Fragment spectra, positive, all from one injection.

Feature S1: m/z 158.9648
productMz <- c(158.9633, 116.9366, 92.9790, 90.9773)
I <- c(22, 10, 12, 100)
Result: Likely salt cluster ion: C2H2O4Na3+. A better scan would help confirm this. Observed at 596 s.

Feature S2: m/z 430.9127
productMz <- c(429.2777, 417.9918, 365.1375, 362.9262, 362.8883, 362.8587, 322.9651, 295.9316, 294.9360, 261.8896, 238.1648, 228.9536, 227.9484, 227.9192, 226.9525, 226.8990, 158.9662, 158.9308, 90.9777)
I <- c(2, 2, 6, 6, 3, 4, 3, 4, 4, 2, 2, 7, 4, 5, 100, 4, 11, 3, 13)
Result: Reads as inorganic or metal-containing ion. Observed at 596 s.

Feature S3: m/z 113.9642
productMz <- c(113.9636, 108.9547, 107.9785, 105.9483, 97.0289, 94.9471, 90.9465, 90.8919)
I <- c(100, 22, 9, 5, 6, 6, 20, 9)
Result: Likely iron adduct ion: FeC2H4NO+. A better scan would help confirm this. Observed at 600 s.

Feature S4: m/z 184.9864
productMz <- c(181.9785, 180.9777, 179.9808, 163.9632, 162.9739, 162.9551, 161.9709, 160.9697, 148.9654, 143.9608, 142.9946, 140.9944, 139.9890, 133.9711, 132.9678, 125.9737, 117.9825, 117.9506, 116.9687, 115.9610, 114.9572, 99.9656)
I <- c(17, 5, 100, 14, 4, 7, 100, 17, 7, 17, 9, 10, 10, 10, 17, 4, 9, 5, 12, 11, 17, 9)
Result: Reads as inorganic or metal-containing ion. Observed at 597 s.

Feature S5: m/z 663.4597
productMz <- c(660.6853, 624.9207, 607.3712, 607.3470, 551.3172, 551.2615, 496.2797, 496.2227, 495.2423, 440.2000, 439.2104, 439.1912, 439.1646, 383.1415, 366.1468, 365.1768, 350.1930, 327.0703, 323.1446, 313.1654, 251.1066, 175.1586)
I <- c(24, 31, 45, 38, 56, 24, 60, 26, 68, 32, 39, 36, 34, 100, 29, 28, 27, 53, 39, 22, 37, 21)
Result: Best ion formula, uncertain: C42H64O4P+. A better scan would help confirm this. Much of the strong signal is not assigned to this ion. Observed at 578 s.

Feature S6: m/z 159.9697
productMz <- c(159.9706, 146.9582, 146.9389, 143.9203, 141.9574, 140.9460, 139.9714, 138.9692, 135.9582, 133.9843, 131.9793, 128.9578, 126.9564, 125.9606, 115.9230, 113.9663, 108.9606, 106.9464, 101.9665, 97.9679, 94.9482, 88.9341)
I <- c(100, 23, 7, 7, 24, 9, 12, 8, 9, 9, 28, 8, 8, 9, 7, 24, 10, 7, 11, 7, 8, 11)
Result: Best ion formula, uncertain: C4H2NO4S+. This spectrum alone may not be enough to confirm it. Observed at 600 s.

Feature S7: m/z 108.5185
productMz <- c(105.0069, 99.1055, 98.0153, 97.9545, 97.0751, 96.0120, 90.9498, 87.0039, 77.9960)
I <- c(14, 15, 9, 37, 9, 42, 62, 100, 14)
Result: Reads as inorganic or metal-containing ion. A better scan would help confirm this. Observed at 599 s.

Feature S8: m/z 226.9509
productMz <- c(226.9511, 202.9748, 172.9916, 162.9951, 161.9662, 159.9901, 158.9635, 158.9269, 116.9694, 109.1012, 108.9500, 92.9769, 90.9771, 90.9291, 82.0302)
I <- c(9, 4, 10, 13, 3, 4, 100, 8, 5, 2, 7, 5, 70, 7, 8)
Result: Reads as inorganic or metal-containing ion. Observed at 596 s.

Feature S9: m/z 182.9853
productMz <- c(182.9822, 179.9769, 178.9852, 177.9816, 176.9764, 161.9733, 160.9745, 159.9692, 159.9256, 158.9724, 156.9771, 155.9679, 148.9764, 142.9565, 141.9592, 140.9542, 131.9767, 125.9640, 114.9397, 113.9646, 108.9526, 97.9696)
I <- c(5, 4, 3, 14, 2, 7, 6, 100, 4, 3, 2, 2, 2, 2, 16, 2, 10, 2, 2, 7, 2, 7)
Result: Reads as inorganic or metal-containing ion. Observed at 599 s.

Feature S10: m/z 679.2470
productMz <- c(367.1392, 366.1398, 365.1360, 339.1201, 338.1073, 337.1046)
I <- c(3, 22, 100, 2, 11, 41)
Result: Tentative formulas, best first: C29H43O18+ 0.10. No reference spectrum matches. Observed at 561 s.

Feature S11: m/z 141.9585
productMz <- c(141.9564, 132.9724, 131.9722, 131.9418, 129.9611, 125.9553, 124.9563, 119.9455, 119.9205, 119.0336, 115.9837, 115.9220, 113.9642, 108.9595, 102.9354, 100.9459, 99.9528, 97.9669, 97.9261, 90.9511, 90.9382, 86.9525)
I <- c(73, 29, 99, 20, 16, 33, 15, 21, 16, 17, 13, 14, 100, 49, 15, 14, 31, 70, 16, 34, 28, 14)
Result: Reads as inorganic or metal-containing ion. A better scan would help confirm this. Observed at 600 s.

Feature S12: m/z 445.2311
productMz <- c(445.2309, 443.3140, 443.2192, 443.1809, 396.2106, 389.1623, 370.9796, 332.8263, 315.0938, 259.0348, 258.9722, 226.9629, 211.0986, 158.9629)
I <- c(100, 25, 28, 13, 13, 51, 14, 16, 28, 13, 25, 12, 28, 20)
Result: Best ion formula, uncertain: C20H39NaO7P+. A better scan would help confirm this. Observed at 593 s.

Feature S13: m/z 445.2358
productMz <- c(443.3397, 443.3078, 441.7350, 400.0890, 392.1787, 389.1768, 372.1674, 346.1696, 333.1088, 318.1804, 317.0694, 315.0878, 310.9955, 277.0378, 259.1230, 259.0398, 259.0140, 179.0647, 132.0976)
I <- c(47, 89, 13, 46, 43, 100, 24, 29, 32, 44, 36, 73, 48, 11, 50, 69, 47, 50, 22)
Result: Best ion formula, uncertain: C20H39NaO7P+. A better scan would help confirm this. Much of the strong signal is not assigned to this ion. Observed at 590 s.

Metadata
Mass spectrometer: maXis
Sample: run type: blank; method: reverse phase C18, positive ESI, maXis II
Study: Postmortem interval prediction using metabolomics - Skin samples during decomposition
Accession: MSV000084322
